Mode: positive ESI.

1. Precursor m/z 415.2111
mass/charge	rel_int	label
415.212	100	C24H31O6+ (precursor)
397.241	8
397.199	13
379.189	7
369.205	9
225.128	7	C16H17O+
213.128	9	C15H17O+
185.132	8	C14H17+
183.117	9	C14H15+
173.133	7	C13H17+
169.102	8	C13H13+
161.096	9	C11H13O+
159.117	8	C12H15+
145.101	8	C11H13+
135.081	8	C9H11O+
133.101	7	C10H13+
121.101	9	C9H13+
119.086	8	C9H11+
109.101	7	C8H13+
107.086	7	C8H11+
105.070	7	C8H9+
95.086	8	C7H11+
Assignment: Tentative composition C24H31O6+. Confidence 0.84. Retention time: 558 s.

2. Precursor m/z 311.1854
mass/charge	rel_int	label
293.177	5
255.123	12	C13H19O5+ loss of C4H8
237.112	73	C13H17O4+ loss of C4H10O
209.117	100	C12H17O3+
191.107	6	C12H15O2+
181.122	4	C11H17O2+
153.055	9	C8H9O3+
111.044	5	C6H7O2+
Assignment: Ion C17H27O5+, likely [M+H]+ of C17H26O5; structure open. Confidence 0.83. Retention time: 555 s.

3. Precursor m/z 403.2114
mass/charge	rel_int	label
403.210	100	C23H31O6+ (precursor)
385.197	17
367.190	9	C23H27O4+ loss of 2 H2O
339.197	10	C22H27O3+ loss of CH2O2 + H2O
325.181	11	C21H25O3+ loss of C2H6O3
297.186	9	C20H25O2+
173.133	8	C13H17+
171.117	9	C13H15+
159.117	10	C12H15+
157.102	9	C12H13+
149.096	8	C10H13O+
147.081	10	C10H11O+
145.102	10	C11H13+
133.102	12	C10H13+
123.081	8	C8H11O+
121.101	9	C9H13+
119.085	11	C9H11+
109.101	10	C8H13+
107.086	12	C8H11+
95.086	11	C7H11+
93.070	9	C7H9+
81.070	10	C6H9+
Assignment: Ion C23H31O6+, likely [M+H]+ of C23H30O6; structure open. Confidence 0.71. Retention time: 561 s.
Possible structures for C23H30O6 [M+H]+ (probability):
COC1=C(C(C)C)C2CC=C(C)C3OC(=O)CC3C(=O)C(C)=CCC2(C)OC1=O (in silico) 0.11
none of these 0.89

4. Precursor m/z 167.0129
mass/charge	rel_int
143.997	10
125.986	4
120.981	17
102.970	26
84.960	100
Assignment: Reads as inorganic or metal-containing ion. Confidence 0.80. Retention time: 556 s.

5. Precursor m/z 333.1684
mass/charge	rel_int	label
333.168	100	C19H25O5+ (precursor)
315.196	13
315.159	7	C19H23O4+ loss of H2O
297.186	6
287.201	8
287.165	6
273.185	4
241.123	4	C16H17O2+ loss of C3H8O3
213.128	4	C15H17O+
173.133	4	C13H17+
171.117	4	C13H15+
159.117	6	C12H15+
157.101	5	C12H13+
145.101	5	C11H13+
135.080	5	C9H11O+
133.101	5	C10H13+
121.101	5	C9H13+
119.086	5	C9H11+
109.101	4	C8H13+
107.086	5	C8H11+
95.086	5	C7H11+
81.070	4	C6H9+
Assignment: Ion formula C19H25O5+; adduct and structure open. This scan alone may not settle the call. Confidence 0.93. Retention time: 556 s.

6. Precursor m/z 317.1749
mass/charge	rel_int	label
317.174	100	C19H25O4+ (precursor)
299.200	25
299.164	52	C19H23O3+ loss of H2O
271.169	32	C18H23O2+ loss of CH2O2
257.268	14
257.154	18	C17H21O2+ loss of C2H4O2
239.144	23	C17H19O+ loss of C2H6O3
229.123	17	C15H17O2+ loss of C4H8O2
211.113	15	C15H15O+
197.133	17	C15H17+
185.133	16	C14H17+
183.117	15	C14H15+
171.117	17	C13H15+
159.118	15	C12H15+
157.101	16	C12H13+
145.101	17	C11H13+
143.085	19	C11H11+
133.101	14	C10H13+
119.086	18	C9H11+
107.086	18	C8H11+
87.044	23	C4H7O2+
81.070	15	C6H9+
Assignment: Ion C19H25O4+, likely [M+H]+ of C19H24O4; structure open. Confidence 0.71. Retention time: 561 s.
Possible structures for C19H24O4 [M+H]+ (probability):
CC1=C2C=C3CCC4C(C)(C)OC(=O)CC4(C)C3CC2OC1=O 0.06
gibberellin A9, C=C1CC23CC1CCC2C12CCCC(C)(C(=O)O1)C2C3C(=O)O 0.04
none of these 0.90

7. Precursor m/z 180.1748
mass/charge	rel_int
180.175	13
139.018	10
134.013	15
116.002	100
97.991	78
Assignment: Ion formula C12H22N+; adduct and structure open. This scan alone may not settle the call. Some main peaks are unassigned, so the spectrum may be mixed. Retention time: 551 s.

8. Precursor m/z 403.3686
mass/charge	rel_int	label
403.368	57	C26H47N2O+ (precursor)
211.181	49	C12H23N2O+
143.118	100	C7H15N2O+
114.092	19	C6H12NO+
84.081	34	C5H10N+
Assignment: Ion C26H47N2O+, likely [M+H]+ of C26H46N2O; structure open. Confidence 0.76. Retention time: 552 s.

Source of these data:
Source given for the study: environmental samples
Mass spectrometer: Q Exactive
Extract: solid phase extraction (PPL), methanol
Method: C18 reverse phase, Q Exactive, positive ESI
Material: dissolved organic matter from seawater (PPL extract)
Project: Lab ETNP 2017 and 2018
